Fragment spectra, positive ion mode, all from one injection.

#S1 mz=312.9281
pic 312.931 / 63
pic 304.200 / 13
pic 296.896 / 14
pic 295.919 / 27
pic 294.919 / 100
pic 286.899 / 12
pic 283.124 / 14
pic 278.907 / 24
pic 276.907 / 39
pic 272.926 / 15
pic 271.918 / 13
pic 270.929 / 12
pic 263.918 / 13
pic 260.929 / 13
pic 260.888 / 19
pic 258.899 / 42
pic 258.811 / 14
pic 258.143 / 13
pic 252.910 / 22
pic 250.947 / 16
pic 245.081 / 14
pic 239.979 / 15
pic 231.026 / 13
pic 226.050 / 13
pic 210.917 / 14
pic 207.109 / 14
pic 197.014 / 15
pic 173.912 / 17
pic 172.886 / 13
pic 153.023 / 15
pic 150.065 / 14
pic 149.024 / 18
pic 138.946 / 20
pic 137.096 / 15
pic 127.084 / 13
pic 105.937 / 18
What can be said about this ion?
Precursor loses H2O to 294.919, 2 H2O to 276.907. tR 108 s.

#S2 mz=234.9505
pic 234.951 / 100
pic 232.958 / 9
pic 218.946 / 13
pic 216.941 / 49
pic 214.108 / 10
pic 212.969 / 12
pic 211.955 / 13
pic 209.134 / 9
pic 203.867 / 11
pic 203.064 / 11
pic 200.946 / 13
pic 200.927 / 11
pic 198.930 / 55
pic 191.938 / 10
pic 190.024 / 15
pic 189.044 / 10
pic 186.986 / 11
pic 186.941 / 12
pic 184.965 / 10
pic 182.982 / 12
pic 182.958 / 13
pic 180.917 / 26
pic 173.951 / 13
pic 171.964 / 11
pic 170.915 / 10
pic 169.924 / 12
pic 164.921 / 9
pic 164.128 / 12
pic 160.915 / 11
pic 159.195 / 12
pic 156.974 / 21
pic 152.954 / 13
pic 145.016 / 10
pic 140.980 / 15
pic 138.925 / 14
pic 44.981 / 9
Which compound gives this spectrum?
Precursor loses H2O to 216.941, 2 H2O to 198.930, 3 H2O to 180.917. tR 122 s.

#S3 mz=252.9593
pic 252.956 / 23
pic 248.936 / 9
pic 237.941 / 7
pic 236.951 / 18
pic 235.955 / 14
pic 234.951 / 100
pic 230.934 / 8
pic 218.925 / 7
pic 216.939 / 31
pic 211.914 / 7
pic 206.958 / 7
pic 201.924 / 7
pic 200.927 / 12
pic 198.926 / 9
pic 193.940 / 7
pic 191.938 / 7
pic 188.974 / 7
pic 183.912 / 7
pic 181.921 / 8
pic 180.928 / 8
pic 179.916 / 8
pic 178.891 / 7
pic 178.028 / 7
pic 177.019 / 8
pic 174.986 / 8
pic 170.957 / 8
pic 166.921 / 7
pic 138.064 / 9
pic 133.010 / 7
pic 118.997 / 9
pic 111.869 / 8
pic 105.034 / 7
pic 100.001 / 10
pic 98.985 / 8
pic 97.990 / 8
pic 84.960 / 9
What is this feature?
Formula candidates: C7H7Cl2N2O2S+, score 0.68. If right, neutral C7H6Cl2N2O2S, [M+H]+. If C7H7Cl2N2O2S+: assigned ions: 234.951 C7H5Cl2N2OS+, 216.939 C7H3Cl2N2S+, 200.927 C3H3Cl2N2O2S+, 181.921 C4H2Cl2NOS+, 180.928 C5H3Cl2OS+, 105.034 C7H5O+, 84.960 CH3Cl2+. Precursor loses 2 H2O to 216.939. tR 177 s.

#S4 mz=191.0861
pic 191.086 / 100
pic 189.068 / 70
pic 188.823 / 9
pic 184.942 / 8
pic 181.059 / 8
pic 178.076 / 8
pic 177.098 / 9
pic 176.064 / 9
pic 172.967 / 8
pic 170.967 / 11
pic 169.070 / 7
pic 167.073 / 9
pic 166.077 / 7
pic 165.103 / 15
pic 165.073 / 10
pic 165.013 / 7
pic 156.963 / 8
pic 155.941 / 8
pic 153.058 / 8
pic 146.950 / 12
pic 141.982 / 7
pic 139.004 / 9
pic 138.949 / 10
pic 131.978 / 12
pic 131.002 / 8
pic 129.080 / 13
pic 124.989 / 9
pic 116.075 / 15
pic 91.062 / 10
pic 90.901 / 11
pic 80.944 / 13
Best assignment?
Ion formula probably C15H11+. May be an in-source fragment. tR 279 s.

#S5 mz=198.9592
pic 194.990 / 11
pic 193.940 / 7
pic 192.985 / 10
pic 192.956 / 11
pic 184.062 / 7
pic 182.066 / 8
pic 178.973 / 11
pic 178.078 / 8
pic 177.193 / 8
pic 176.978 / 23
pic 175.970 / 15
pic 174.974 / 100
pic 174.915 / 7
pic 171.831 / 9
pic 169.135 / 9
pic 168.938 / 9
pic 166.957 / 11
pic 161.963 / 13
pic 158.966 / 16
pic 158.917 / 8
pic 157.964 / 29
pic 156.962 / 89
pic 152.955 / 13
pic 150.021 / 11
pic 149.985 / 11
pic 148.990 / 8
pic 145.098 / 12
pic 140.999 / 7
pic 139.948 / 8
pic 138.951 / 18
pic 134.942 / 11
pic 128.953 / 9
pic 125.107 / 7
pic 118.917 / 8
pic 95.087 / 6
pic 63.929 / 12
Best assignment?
Precursor loses CH2O2 to 152.955, CH2O2 + H2O to 134.942. tR 334 s.

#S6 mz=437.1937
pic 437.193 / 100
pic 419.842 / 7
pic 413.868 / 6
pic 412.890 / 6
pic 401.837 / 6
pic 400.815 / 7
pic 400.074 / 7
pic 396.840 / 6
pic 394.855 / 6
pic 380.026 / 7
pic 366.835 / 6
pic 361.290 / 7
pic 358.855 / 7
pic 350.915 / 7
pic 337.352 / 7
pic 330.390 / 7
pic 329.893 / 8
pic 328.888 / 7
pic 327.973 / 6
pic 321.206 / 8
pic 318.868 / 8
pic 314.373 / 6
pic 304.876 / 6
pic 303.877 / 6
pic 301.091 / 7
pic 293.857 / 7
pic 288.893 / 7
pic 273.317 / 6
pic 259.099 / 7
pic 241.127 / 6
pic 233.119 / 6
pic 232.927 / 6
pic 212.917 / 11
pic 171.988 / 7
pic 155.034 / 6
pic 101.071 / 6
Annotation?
Ion formula probably C24H30NaO6+. Another ion of the same compound would help confirm this. tR 352 s.

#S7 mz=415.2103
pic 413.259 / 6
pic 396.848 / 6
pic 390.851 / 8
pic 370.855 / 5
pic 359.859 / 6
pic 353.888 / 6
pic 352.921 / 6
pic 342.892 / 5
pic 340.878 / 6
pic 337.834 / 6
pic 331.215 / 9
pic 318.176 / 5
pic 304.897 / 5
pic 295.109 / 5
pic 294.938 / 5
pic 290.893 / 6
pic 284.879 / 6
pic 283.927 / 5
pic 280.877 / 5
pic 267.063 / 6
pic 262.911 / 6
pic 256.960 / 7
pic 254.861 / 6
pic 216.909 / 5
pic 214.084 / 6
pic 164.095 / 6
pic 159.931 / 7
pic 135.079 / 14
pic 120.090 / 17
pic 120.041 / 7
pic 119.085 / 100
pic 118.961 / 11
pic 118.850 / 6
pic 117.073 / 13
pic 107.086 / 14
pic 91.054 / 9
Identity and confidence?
Likely formula C24H30O6 ([M+H]+, ion C24H31O6+). (p = 0.71). tR 354 s.
Peaks:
- 91.054 C7H7+
- 107.086 C8H11+
- 119.085 C9H11+
- 135.079 C9H11O+

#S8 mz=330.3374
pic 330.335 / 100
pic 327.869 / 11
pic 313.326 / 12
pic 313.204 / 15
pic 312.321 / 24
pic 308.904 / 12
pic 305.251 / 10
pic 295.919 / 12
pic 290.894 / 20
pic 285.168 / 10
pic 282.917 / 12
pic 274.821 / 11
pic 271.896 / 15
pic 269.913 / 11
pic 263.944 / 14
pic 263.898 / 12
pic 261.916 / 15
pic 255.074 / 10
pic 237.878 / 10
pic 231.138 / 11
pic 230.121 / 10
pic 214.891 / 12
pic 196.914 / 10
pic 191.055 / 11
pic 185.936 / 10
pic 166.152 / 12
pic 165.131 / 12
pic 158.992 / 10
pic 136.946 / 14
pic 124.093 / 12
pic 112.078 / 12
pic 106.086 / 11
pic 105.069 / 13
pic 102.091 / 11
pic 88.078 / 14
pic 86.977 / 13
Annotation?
Ion formula probably C20H44NO2+. This scan alone may not settle the call. Some main peaks are unassigned, so the spectrum may be mixed. tR 390 s.

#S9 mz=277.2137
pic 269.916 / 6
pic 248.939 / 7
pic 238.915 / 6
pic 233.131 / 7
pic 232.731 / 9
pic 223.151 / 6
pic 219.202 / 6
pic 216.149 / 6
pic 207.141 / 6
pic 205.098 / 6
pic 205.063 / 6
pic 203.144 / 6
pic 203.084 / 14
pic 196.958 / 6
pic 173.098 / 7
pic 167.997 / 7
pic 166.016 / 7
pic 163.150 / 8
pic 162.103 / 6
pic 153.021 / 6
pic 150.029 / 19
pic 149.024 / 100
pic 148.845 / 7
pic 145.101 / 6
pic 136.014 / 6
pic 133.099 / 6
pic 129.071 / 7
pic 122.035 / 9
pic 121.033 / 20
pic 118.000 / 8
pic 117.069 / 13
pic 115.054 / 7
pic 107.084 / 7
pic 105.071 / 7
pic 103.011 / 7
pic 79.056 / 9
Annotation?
Composition C18H29O2+; not identified further. This scan alone may not settle the call. Some main peaks are unassigned, so the spectrum may be mixed. tR 450 s.

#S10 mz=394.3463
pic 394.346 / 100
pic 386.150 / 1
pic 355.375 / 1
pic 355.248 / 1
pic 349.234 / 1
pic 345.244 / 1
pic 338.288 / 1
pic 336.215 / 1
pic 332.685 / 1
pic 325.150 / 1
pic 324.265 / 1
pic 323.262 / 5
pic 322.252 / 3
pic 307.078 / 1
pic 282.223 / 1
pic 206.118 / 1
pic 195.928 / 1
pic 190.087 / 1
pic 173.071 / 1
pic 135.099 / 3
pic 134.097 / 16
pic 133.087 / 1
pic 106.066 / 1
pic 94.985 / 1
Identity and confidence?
[M+H]+ of C28H43N; best candidate, uncertain: DODPA, CC(C)(C)CC(C)(C)c1ccc(Nc2ccc(C(C)(C)CC(C)(C)C)cc2)cc1. Likely class: Benzene and substituted derivatives. (p = 0.68). tR 608 s.
Candidates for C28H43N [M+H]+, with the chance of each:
- 0.68 DODPA, CC(C)(C)CC(C)(C)c1ccc(Nc2ccc(C(C)(C)CC(C)(C)C)cc2)cc1
- 0.12 CCCCCC(C)(C)c1ccc(Nc2ccc(C(C)(C)CCCCC)cc2)cc1
- 0.04 CCC(C)(C)C(C)(C)c1ccc(Nc2ccc(C(C)(C)C(C)(C)CC)cc2)cc1
- 0.16 not listed
Peaks:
- 106.066 C7H8N+
- 134.097 C9H12N+
- 322.252 C23H32N+ (loss of C5H12)
- 394.346 C28H44N+ precursor

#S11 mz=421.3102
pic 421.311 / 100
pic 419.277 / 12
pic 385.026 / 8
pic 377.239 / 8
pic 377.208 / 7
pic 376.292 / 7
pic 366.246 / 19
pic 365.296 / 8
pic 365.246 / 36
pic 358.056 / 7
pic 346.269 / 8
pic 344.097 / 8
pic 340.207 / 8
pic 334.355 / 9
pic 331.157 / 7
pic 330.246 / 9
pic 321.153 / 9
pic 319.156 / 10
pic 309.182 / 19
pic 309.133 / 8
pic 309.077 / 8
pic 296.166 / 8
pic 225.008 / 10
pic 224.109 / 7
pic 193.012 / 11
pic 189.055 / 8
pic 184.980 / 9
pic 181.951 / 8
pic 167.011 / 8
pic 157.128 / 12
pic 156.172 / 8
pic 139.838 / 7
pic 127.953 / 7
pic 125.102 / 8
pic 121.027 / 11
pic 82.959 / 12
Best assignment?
Precursor loses C4H8 to 365.246, C3H9NO2 to 330.246. tR 618 s.

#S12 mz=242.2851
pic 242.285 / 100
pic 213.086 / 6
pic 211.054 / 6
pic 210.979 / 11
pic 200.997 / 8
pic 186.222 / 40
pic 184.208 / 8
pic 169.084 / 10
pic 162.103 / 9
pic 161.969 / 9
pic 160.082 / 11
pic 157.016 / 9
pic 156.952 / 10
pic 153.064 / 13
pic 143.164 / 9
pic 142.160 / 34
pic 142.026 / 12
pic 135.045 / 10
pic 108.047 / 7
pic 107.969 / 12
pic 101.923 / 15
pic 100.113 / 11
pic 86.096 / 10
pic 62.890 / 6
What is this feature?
Tentatively Tetrabutylammonium, CCCC[N+](CCCC)(CCCC)CCCC or a related isomer (C16H36N, [M]+). tR 645 s.

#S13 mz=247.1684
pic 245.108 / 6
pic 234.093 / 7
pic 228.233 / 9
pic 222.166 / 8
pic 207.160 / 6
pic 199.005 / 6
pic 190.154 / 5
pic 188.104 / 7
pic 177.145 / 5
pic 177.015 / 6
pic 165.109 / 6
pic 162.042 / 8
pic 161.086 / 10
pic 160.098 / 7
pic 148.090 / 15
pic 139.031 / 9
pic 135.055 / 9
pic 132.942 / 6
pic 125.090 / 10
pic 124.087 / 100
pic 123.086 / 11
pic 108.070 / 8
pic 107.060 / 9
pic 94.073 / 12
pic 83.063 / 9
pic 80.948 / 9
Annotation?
Ion formula probably C16H23O2+. (p = 0.59). tR 659 s.

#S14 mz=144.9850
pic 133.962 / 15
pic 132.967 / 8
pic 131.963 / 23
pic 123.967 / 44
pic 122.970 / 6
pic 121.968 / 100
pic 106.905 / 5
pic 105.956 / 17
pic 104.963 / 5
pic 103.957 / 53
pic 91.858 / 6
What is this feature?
Likely inorganic or metal-containing ion. (p = 0.80). tR 696 s.

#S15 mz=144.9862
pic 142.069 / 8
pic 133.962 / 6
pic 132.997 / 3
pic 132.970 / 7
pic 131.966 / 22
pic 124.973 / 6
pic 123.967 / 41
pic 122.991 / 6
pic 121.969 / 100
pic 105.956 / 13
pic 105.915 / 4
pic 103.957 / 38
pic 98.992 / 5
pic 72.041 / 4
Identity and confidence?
Likely inorganic or metal-containing ion. (p = 0.80). tR 730 s.

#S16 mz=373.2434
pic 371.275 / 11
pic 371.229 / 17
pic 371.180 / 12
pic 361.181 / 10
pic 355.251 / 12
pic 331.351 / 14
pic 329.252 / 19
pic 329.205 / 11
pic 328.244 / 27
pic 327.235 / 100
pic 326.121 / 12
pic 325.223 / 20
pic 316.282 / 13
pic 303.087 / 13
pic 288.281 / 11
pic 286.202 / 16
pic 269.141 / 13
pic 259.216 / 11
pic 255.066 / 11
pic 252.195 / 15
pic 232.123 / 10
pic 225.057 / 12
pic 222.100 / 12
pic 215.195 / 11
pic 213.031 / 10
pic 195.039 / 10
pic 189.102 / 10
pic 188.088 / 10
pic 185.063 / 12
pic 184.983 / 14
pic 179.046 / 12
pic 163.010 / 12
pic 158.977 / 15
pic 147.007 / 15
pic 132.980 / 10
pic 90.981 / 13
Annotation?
Formula candidates: C17H33N4O5+, score 0.10. Precursor loses CO2 to 329.252, CH2O2 to 327.235. tR 761 s.

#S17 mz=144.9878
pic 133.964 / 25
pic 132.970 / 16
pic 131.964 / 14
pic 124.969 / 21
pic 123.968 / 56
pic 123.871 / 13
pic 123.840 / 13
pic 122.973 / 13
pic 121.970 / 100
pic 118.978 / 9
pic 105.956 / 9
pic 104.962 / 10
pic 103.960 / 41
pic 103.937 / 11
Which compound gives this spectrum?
Likely inorganic or metal-containing ion. (p = 0.80). tR 794 s.

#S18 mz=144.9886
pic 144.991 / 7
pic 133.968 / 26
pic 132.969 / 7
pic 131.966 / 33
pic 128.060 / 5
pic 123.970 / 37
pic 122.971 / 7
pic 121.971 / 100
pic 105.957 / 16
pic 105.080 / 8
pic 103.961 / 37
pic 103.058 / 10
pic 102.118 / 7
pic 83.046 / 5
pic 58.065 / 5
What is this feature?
Likely inorganic or metal-containing ion. (p = 0.80). tR 826 s.

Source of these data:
Organism: Homo sapiens
MS platform: maXis
Study design: Human breast milk was extracted with different solvents to compare extraction efficiency for untargeted metabolomics. Runs include blanks, dilution tests and solvent screen samples.
Preparation in this study: Breast milk extracted with different solvents; C18 reversed-phase UHPLC, Bruker maXis Impact, positive mode LC-MS/MS.
Material: breast milk
Dilution factor: 100
Method: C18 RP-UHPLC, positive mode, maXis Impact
Study: Breast Milk metabolomics - Solvent Screen
MassIVE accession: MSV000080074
